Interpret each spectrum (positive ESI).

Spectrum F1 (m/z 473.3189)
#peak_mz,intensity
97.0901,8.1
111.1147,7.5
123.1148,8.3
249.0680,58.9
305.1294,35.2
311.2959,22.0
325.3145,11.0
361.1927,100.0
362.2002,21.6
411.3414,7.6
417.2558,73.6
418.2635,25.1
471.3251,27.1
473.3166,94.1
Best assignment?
C29H46O3P+; most likely C29H45O3P as [M+H]+. No structure assigned. Class: Benzene and substituted derivatives. It comes off at 8.4 min.
Peaks:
473.3166 precursor
418.2635 C25H39O3P+•
417.2558 C25H38O3P+ (C4H8 lost)
362.2002 C21H31O3P+•
361.1927 C21H30O3P+
305.1294 C17H22O3P+
Candidates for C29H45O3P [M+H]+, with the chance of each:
0.25 CC(C)(C)c1ccc(OP(C)(=O)Oc2ccc(C(C)(C)C)cc2C(C)(C)C)c(C(C)(C)C)c1
0.14 bis(2,4-ditert-butylphenyl) methyl phosphite, COP(Oc1ccc(C(C)(C)C)cc1C(C)(C)C)Oc1ccc(C(C)(C)C)cc1C(C)(C)C
0.11 Cc1cc(C(C)(C)C)c(OP(O)Oc2ccc(C(C)(C)C)cc2C(C)(C)C)c(C(C)(C)C)c1
0.50 other

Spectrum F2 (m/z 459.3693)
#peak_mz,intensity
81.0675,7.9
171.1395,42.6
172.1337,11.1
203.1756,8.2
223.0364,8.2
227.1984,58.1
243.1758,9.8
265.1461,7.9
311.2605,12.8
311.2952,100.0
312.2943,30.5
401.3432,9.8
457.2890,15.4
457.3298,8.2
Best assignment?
Tentative composition C26H51O6+. A better scan would help confirm this. It comes off at 8.4 min.

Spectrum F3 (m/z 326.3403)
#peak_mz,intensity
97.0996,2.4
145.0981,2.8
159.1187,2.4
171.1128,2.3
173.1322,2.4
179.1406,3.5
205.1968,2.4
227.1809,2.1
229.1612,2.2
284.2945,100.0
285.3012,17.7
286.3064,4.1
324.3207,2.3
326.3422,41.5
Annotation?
The ion is C21H44NO+. A better scan would help confirm this. It comes off at 8.5 min.
Peaks:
326.3422 precursor
284.2945 C18H38NO+ (C3H6 lost)
Candidates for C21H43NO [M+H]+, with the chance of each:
0.13 N-propyloctadecanamide, CCCCCCCCCCCCCCCCCC(=O)NCCC
0.87 other

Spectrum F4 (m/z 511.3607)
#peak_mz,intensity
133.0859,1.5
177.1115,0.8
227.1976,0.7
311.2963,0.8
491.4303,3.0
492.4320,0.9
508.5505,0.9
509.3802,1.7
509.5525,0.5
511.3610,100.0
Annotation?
Tentative composition C27H52NaO7+. Another ion of the same compound would help confirm this. It comes off at 8.5 min.

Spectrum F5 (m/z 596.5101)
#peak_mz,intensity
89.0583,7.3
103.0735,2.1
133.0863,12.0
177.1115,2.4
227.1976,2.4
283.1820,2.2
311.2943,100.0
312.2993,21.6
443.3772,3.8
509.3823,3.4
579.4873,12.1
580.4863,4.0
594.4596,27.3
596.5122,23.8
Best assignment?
Tentative composition C32H70NO8+. A better scan would help confirm this. It comes off at 8.5 min.
Peaks:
596.5122 precursor
311.2943 C20H39O2+
Candidates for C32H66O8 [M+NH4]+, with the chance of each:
0.20 CCCCCCCCCCCCCCCCCCOCCOCCOCCOCCOCCOCCOCCO
0.80 other

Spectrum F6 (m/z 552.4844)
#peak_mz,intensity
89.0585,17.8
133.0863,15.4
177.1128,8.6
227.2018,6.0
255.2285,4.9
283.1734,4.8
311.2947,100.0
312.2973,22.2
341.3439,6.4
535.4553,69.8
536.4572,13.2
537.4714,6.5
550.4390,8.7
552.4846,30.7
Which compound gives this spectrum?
C30H66NO7+; most likely C30H62O7 as [M+NH4]+. No structure assigned. It comes off at 8.5 min.

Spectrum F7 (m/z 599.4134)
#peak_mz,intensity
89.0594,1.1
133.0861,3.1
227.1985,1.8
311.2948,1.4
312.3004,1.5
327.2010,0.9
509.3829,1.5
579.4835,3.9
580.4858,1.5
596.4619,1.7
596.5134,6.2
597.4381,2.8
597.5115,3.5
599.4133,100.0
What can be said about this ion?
Tentative composition C33H59O9+. A better scan would help confirm this. It comes off at 8.5 min.

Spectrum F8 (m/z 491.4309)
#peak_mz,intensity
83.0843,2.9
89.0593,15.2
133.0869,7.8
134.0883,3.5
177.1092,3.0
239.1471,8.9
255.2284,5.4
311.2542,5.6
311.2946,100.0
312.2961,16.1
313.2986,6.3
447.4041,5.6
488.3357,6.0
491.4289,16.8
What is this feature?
The ion is C28H59O6+. A better scan would help confirm this. Much of the strong signal is not assigned to this ion. It comes off at 8.5 min.

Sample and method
Organism: Homo sapiens
MS platform: maXis impact HD
Preparation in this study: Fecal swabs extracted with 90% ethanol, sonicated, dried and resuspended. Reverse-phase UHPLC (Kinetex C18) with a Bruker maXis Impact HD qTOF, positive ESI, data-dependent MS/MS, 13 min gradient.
Extract: 90% ethanol-water
Material: stool (fecal swab)
Method: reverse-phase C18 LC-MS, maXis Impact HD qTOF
Title: American Gut Phase 1 - Metabolomics
MassIVE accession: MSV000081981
